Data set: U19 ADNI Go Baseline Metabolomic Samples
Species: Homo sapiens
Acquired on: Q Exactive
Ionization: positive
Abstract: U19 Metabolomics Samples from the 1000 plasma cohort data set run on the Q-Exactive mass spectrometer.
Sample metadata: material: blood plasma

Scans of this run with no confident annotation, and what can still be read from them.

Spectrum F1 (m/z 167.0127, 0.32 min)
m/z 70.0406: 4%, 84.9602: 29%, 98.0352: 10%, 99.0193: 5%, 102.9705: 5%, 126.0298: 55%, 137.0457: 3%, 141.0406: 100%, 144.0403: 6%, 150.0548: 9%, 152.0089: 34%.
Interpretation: Reads as calcium adduct ion (CaC5H7N2O2+). A better scan would help confirm this.

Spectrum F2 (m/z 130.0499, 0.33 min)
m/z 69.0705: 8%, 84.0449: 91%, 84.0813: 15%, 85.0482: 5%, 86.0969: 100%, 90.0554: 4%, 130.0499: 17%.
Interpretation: The ion is C5H8NO3+. Some main peaks are unassigned, so the spectrum may be mixed.

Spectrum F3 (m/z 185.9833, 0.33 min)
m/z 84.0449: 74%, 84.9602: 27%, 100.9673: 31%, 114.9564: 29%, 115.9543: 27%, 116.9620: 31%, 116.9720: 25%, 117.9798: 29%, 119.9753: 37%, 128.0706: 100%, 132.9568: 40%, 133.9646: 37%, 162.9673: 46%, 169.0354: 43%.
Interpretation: Likely inorganic or metal-containing ion.

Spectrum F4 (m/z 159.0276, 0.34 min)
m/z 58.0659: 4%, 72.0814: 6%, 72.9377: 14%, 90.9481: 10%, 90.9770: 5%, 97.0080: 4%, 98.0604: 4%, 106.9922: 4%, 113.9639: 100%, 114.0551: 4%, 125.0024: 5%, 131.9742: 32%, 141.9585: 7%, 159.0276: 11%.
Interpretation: Likely inorganic or metal-containing ion. A better scan would help confirm this.

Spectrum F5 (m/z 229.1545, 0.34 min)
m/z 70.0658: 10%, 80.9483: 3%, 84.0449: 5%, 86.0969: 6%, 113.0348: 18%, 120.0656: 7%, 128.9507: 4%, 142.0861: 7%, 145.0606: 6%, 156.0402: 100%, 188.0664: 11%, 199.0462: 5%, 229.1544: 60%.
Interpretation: Best ion formula, uncertain: C11H21N2O3+. A better scan would help confirm this. Some main peaks are unassigned, so the spectrum may be mixed.

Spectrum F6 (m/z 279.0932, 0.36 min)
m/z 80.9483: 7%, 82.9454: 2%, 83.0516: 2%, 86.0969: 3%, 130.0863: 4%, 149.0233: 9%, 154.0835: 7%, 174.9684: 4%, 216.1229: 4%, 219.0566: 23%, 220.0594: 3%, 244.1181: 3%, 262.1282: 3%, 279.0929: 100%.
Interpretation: Fragments with one fitting formula: 86.0969 C5H12N+.

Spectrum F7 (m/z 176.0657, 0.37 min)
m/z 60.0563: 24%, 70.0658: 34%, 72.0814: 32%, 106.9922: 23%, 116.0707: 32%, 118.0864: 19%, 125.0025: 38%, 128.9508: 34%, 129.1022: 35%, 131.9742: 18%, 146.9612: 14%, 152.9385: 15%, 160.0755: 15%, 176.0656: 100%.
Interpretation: Not annotated.

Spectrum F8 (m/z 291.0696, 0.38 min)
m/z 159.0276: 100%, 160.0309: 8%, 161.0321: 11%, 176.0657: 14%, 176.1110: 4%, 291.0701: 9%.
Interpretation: [M+Na]+ of C10H12N4O5, probably Inosine, O=c1nc[nH]c2c1ncn2C1OC(CO)C(O)C1O. Class: Purine nucleosides.
Assigned peaks: 291.0701 C10H12N4NaO5+ precursor | 176.0657 C5H10N3O4+ (loss of C5H2NNaO) | 159.0276 C5H4N4NaO+ (loss of C5H8O4)
Ranked candidates for C10H12N4O5 [M+Na]+: 80% Inosine, O=c1nc[nH]c2c1ncn2C1OC(CO)C(O)C1O | 3% Allopurinol riboside, OCC1OC(n2ncc3c(O)ncnc32)C(O)C1O | 17% something else
